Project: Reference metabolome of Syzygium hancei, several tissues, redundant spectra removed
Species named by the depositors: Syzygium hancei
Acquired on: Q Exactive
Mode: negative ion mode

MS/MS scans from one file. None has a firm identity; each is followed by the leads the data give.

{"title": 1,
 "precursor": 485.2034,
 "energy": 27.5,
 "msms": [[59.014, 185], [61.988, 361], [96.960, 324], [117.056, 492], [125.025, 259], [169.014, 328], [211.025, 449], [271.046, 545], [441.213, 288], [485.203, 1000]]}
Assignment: Ion formula probably C23H33O11-.
Peak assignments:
  59.014 C2H3O2-
  117.056 C5H9O3-
  125.025 C6H5O3-
  169.014 C7H5O5-
  211.025 C9H7O6-
  271.046 C11H11O8-
  441.213 C22H33O9- (CO2 lost)
  485.203 precursor

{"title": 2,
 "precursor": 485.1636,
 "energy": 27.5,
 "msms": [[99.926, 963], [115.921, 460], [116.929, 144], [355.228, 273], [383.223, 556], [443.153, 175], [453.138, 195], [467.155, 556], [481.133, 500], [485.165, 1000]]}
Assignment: Neutral losses: CH4O to 453.138, C2H2O to 443.153. Formula: undetermined. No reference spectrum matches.

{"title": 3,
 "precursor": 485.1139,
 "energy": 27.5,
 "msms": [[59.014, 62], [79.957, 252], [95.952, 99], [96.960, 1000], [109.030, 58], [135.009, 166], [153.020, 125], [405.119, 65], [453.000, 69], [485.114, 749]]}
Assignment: Low-mass fragments fit 109.030 C6H5O2-, 59.014 C2H3O2-. Candidate ion formulas, none certain: C22H21N4O7S- 0.23. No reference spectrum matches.

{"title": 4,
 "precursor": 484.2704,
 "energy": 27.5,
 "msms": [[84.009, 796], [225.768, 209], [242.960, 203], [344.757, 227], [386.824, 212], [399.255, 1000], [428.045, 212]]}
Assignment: Ion formula probably C28H38NO6-.
Peak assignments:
  84.009 C3H2NO2-
  399.255 C25H35O4- (C3H3NO2 lost)
Chance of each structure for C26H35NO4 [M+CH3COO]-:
  Diprenorphine, COC12CCC3(CC1C(C)(C)O)C1Cc4ccc(O)c5c4C3(CCN1CC1CC1)C2O5: 0.11
  not listed: 0.89

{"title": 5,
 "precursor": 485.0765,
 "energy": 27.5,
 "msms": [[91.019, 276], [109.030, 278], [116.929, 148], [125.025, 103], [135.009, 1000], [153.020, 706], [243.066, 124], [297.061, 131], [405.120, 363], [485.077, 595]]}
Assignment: Neutral losses: SO3 to 405.120. Candidate ion formulas, none certain: C20H21O12S- 0.85. The first would be C20H22O12S as [M-H]-. Assuming C20H21O12S-: fragment formulas: 405.120 C20H21O9-, 243.066 C14H11O4-, 153.020 C7H5O4-, 125.025 C6H5O3-, 109.030 C6H5O2-. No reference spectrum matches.

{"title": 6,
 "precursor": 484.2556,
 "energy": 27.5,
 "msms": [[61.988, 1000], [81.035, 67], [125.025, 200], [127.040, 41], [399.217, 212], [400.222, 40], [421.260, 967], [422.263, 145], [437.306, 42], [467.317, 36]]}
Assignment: Low-mass fragments fit 125.025 C6H5O3-, 81.035 C5H5O-. Formula: undetermined. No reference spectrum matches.

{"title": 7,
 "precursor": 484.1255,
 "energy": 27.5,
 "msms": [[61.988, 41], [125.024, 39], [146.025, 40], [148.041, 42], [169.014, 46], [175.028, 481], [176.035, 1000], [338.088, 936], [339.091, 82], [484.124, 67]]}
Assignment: Candidate ion formulas, none certain: C24H22NO10- 0.87. The first would be C24H23NO10 as [M-H]-. Assuming C24H22NO10-: fragments: 338.088 C15H16NO8-, 176.035 C9H6NO3-, 169.014 C7H5O5-, 148.041 C8H6NO2-. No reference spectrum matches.

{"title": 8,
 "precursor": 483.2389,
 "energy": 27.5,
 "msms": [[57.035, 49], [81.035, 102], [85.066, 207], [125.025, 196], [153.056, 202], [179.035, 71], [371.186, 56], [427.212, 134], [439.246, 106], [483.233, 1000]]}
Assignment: Low-mass fragments fit 153.056 C8H9O3-, 125.025 C6H5O3-, 85.066 C5H9O-, 81.035 C5H5O-, 57.035 C3H5O-. Formula: undetermined. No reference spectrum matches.

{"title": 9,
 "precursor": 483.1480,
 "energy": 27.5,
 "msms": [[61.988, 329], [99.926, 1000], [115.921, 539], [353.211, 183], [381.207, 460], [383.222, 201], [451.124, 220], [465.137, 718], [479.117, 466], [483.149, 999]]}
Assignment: Neutral losses: H2O to 465.137. Formula: undetermined. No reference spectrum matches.

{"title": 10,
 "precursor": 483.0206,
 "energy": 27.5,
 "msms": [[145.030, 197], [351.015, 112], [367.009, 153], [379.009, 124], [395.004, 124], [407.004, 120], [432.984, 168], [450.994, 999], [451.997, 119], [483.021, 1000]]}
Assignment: [M-H]- of C22H12O13; a weak lead is COC(=O)c1cc(O)c(O)c(O)c1-c1c(O)c(O)c2oc(=O)c3cc(O)c(O)c4oc(=O)c1c2c43 or something close to it.

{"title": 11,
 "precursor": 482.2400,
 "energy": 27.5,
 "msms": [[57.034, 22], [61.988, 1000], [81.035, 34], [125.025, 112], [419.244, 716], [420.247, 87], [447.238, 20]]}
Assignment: Low-mass fragments fit 125.025 C6H5O3-. Candidate ion formulas, none certain: C24H36NO9- 0.88. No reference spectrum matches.

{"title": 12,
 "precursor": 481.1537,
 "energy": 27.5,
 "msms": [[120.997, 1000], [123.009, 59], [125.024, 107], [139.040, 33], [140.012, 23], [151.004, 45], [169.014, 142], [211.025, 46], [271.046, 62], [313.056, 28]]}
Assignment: Low-mass fragments fit 125.024 C6H5O3-. Candidate ion formulas, none certain: C23H29O9S- 0.47. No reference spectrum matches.

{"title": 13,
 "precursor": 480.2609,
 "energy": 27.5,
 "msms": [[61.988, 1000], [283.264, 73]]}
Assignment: Candidate ion formulas, none certain: C25H38NO8- 0.88; C26H42NO3S2- 0.11. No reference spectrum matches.

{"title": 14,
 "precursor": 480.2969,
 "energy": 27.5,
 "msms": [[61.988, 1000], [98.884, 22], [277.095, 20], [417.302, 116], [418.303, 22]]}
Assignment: Ion formula probably C26H42NO7-.

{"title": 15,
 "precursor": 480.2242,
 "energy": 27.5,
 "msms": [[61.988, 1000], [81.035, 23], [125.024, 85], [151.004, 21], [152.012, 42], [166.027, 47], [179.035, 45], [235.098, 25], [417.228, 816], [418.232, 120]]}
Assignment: Ion formula probably C24H34NO9-.
Peak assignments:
  125.024 C6H5O3-
  179.035 C9H7O4-
